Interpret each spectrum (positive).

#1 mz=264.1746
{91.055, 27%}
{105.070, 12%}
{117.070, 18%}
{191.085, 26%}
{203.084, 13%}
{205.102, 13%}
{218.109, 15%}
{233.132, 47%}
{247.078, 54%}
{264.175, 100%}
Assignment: The ion is C19H22N+. Confidence 1.00. Elutes at 0.6 min.
Fragment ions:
- m/z 91.055 C7H7+ (C12H15N lost)
- m/z 105.070 C8H9+ (C11H13N lost)
- m/z 117.070 C9H9+ (C10H13N lost)
- m/z 191.085 C15H11+ (C4H11N lost)
- m/z 205.102 C16H13+ (C3H9N lost)
- m/z 233.132 C18H17+ (CH5N lost)
- m/z 264.175 precursor

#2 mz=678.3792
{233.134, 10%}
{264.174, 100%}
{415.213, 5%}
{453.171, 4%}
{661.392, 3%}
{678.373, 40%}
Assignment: Formula candidates: C43H52NO6+ 0.10. Elutes at 0.7 min.

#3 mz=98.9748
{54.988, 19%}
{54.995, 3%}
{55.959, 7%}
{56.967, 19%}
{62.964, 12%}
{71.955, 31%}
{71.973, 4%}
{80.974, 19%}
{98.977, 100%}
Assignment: Reads as inorganic or metal-containing ion. Confidence 0.80. Elutes at 1.1 min.

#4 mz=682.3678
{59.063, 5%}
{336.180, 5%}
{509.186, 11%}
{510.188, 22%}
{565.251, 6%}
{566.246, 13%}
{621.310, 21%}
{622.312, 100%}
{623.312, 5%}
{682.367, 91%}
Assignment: Formula candidates: C31H56NO15+ 0.09. Elutes at 4.9 min.

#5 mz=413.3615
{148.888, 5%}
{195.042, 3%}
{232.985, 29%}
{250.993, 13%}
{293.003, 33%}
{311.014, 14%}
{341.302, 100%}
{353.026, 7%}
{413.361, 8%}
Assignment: Best ion formula, uncertain: C25H49O4+. Elutes at 5.4 min.

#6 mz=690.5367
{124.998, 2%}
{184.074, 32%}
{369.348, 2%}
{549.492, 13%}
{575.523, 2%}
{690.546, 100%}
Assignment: A weak lead: PC O-30:1, C38H76NO7P, [M+H]+. A better scan would help confirm this. Confidence 0.63. Elutes at 6.5 min.
Fragment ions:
- m/z 184.074 C5H15NO4P+
- m/z 549.492 C35H65O4+ (C3H12NO3P lost)
- m/z 690.546 precursor

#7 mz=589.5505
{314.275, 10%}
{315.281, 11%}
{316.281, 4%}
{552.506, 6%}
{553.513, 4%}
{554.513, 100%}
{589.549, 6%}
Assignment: Formula candidates: C34H73N2O5+ 0.18. Elutes at 8.0 min.

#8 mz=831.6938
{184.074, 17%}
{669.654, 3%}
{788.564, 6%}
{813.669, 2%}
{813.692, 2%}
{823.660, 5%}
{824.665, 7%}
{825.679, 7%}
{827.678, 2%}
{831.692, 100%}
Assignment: A weak lead: SM 42:1;O3, C47H95N2O7P, [M+H]+. Elutes at 8.4 min.

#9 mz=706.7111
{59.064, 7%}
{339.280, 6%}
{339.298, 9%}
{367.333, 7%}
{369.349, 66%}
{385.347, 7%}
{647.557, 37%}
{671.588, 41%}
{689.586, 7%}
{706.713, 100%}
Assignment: No confident match or formula. Elutes at 9.2 min.

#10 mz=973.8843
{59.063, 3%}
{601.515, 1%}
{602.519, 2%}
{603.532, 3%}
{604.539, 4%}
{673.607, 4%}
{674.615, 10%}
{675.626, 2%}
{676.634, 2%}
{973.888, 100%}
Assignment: Best ion formula, uncertain: C61H117N2O6+. Another ion of the same compound would help confirm this. Confidence 0.87. Elutes at 11.2 min.
Fragment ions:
- m/z 601.515 C34H69N2O6+
- m/z 602.519 C38H68NO4+
- m/z 673.607 C39H81N2O6+
- m/z 674.615 C43H80NO4+
- m/z 973.888 precursor

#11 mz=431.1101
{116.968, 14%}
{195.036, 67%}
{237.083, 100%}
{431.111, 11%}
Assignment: Formula candidates: C21H18F3N4OS+ 0.21. Elutes at 11.2 min.

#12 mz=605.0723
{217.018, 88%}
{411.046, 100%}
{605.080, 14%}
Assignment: Formula candidates: C24H22NaO17+ 0.16. Elutes at 11.2 min.

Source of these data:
Organism: Homo sapiens
Material: fasted plasma
Clinical group: bipolar disorder (type I)
Method: positive mode QTOF
Study: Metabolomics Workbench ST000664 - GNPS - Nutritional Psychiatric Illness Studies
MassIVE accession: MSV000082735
